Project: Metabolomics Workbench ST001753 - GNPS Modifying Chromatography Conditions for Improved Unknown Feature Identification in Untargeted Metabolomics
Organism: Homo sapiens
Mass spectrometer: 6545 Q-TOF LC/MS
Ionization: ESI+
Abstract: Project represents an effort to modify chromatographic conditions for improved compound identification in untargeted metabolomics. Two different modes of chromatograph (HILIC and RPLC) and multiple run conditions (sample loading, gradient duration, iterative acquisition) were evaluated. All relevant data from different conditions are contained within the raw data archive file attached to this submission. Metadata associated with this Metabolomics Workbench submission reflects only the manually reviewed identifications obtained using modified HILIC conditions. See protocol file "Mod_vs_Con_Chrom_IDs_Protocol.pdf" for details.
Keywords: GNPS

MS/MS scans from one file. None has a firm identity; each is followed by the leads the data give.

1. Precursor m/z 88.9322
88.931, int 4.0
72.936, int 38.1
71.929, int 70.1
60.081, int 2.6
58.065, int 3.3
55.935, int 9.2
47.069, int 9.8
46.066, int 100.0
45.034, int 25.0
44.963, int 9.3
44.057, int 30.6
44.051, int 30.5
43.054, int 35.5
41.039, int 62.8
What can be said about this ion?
Probably not a sample metabolite as such: iron adduct ion, FeHO2+.

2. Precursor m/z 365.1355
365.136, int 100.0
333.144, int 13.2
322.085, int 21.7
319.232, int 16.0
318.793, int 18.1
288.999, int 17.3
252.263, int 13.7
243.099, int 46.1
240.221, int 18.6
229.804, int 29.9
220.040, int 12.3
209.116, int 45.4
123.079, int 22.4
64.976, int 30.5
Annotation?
Ion formula probably C20H22NaO5+.

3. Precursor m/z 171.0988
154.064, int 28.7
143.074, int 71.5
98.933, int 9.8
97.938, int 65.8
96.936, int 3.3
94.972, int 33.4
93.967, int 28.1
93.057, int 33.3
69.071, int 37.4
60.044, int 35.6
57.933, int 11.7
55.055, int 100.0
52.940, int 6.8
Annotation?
Formula: undetermined. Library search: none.
